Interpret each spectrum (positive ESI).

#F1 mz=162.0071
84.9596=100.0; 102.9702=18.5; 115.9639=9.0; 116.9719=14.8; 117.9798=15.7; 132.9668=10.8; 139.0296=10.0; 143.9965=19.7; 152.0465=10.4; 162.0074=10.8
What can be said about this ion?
Likely inorganic or metal-containing ion. (p = 0.80). Retention time: 1.2 min.

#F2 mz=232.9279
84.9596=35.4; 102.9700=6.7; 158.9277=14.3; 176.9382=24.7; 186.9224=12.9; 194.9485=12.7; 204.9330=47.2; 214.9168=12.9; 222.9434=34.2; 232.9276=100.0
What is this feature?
Likely inorganic or metal-containing ion. (p = 0.80). Retention time: 1.3 min.

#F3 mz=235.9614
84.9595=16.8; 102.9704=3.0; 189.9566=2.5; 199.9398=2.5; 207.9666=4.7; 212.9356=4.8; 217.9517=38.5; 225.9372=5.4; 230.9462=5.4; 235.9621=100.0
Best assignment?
Likely inorganic or metal-containing ion. (p = 0.80). Retention time: 1.3 min.

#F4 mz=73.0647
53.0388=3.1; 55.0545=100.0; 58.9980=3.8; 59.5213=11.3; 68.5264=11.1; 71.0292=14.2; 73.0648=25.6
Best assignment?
C4H9O+; most likely C4H8O as [M+H]+. No structure assigned. (p = 0.93). Retention time: 1.3 min.
Ranked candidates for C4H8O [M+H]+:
  Butanone, CCC(C)=O, p=0.28
  2-methylpropanal, CC(C)C=O, p=0.11
  none of these, p=0.61
Peak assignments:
  73.0648 C4H9O+ (precursor)
  55.0545 C4H7+ (loss of H2O)

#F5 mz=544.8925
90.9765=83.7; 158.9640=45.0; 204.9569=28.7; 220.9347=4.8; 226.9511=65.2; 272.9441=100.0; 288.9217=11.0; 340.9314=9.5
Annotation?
Likely inorganic or metal-containing ion. (p = 0.80). Retention time: 1.4 min.

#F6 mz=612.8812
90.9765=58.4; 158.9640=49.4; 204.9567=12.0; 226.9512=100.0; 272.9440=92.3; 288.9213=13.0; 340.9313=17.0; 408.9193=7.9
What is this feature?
Likely inorganic or metal-containing ion. (p = 0.80). Retention time: 1.4 min.

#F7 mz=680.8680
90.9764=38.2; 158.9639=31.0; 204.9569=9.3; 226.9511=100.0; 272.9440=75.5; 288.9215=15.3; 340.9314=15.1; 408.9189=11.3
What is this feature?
Likely inorganic or metal-containing ion. (p = 0.80). Retention time: 1.4 min.

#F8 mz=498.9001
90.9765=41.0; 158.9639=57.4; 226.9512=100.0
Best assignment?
Likely salt cluster ion: C7H3O10F6Na6+. (p = 0.96). Retention time: 1.4 min.

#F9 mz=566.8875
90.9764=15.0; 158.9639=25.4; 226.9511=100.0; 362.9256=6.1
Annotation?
Likely inorganic or metal-containing ion. (p = 0.80). Retention time: 1.4 min.

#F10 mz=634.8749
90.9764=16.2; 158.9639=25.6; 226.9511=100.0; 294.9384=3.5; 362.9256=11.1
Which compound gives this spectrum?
Likely inorganic or metal-containing ion. (p = 0.80). Retention time: 1.4 min.

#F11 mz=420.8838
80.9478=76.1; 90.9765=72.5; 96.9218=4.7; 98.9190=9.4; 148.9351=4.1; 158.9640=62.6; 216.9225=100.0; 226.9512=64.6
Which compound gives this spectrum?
Likely inorganic or metal-containing ion. (p = 0.80). Retention time: 1.4 min.

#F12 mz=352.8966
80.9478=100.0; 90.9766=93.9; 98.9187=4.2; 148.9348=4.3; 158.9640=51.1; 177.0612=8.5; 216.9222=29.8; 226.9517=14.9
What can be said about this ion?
Likely inorganic or metal-containing ion. (p = 0.80). Retention time: 1.4 min.

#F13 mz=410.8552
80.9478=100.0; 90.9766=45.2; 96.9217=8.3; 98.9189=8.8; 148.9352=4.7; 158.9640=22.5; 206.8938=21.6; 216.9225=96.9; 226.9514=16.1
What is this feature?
Likely inorganic or metal-containing ion. (p = 0.80). Retention time: 1.4 min.

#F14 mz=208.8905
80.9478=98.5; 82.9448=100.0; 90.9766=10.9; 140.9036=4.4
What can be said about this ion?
Likely inorganic or metal-containing ion. (p = 0.80). Retention time: 1.4 min.

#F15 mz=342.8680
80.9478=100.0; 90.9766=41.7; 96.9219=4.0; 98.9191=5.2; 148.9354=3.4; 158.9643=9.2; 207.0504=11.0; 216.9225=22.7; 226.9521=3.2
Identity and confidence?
Likely inorganic or metal-containing ion. (p = 0.80). Retention time: 1.4 min.

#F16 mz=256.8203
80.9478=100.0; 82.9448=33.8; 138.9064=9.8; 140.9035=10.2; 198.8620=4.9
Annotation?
Likely inorganic or metal-containing ion. (p = 0.80). Retention time: 1.5 min.

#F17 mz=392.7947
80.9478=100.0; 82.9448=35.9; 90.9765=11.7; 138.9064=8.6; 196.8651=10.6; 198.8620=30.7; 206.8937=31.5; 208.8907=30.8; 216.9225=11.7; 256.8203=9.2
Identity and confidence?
Likely inorganic or metal-containing ion. (p = 0.80). Retention time: 1.5 min.

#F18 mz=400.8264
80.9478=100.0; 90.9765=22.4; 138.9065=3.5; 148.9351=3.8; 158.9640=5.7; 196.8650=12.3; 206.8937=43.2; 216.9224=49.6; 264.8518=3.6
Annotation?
Likely inorganic or metal-containing ion. (p = 0.80). Retention time: 1.5 min.

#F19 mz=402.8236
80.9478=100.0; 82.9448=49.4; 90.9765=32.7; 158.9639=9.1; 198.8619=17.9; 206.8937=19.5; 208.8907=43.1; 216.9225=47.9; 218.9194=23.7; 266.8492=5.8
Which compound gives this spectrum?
Likely inorganic or metal-containing ion. (p = 0.80). Retention time: 1.5 min.

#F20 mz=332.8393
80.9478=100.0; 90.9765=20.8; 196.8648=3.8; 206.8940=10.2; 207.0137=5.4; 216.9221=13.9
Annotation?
Likely inorganic or metal-containing ion. (p = 0.80). Retention time: 1.5 min.

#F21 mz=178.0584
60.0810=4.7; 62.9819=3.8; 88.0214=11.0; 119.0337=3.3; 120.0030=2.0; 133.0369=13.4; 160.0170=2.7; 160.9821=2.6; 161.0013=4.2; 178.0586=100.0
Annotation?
[M+Na]+ of C6H9N3O2: histidine, NC(Cc1c[nH]cn1)C(=O)O, or an isomer much like it. Retention time: 1.5 min.

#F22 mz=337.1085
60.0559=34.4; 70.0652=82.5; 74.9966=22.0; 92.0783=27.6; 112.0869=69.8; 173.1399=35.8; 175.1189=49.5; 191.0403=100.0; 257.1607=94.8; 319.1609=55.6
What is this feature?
By mass alone: 112.0869 C5H10N3+, 70.0652 C4H8N+. No formula scored well. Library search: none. Retention time: 1.5 min.

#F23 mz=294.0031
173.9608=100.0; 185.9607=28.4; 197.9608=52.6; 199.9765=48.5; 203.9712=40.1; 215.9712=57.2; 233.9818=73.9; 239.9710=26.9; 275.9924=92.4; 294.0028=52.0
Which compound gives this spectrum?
Likely inorganic or metal-containing ion. (p = 0.80). Retention time: 1.7 min.

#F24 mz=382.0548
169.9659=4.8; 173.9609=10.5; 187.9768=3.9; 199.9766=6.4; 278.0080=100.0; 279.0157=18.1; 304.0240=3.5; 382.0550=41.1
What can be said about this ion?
Candidate ion formulas, none certain: C11H16N3O10S+ (score 0.34, explains 92%). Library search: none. Retention time: 1.8 min.

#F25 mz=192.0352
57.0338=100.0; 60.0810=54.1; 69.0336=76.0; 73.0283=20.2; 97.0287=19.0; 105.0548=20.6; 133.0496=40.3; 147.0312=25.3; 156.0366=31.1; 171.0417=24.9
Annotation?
No formula scored well. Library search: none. Retention time: 1.9 min.

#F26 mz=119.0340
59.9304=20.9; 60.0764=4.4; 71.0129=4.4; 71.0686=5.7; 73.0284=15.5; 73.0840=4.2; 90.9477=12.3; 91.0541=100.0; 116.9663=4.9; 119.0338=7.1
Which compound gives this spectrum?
C4H7O4+; most likely C4H6O4 as [M+H]+. No structure assigned. Retention time: 1.9 min.

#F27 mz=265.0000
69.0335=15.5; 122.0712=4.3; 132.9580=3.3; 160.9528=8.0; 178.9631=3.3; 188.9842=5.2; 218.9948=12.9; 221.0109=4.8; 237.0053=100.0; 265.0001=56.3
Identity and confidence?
Likely iron adduct ion: FeC7H13O7+. (p = 0.70). Retention time: 1.9 min.

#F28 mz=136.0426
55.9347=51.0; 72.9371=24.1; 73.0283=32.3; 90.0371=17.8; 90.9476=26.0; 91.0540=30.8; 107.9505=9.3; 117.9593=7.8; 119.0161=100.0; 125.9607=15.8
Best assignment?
Tentatively Methylcysteine, CSCC(N)C(=O)O or a related isomer (C4H9NO2S, [M+H]+). (p = 0.58). Retention time: 1.9 min.
Ranked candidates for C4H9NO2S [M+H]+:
  Methylcysteine, CSCC(N)C(=O)O, p=0.34
  none of these, p=0.66
Peak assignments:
  119.0161 C4H7O2S+ (loss of NH3)
  90.0371 C3H8NS+ (loss of CH2O2)
  73.0283 C3H5O2+ (loss of CH5NS)

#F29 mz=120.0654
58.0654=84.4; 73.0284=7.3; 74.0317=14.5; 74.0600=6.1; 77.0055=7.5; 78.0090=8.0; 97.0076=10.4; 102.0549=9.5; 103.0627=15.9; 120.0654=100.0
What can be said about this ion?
C4H10NO3+; most likely C4H9NO3 as [M+H]+. No structure assigned. Class: Carboxylic acids and derivatives. This scan alone may not settle the call. (p = 0.93). Retention time: 2.0 min.
Ranked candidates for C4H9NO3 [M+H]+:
  threonine, CC(O)C(N)C(=O)O, p=0.14
  none of these, p=0.86
Peak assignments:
  120.0654 C4H10NO3+ (precursor)
  102.0549 C4H8NO2+ (loss of H2O)
  74.0600 C3H8NO+ (loss of CH2O2)
  73.0284 C3H5O2+ (loss of CH5NO)
  58.0654 C3H8N+ (loss of CH2O3)

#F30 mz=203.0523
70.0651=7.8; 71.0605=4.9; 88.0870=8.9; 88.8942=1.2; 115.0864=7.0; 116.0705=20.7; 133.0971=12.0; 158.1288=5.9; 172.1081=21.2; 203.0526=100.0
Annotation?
By mass alone: 71.0605 C3H7N2+. No formula scored well. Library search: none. Retention time: 2.0 min.

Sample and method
Sample origin: Homo sapiens
Material: plasma (reference material SRM 1950)
Method: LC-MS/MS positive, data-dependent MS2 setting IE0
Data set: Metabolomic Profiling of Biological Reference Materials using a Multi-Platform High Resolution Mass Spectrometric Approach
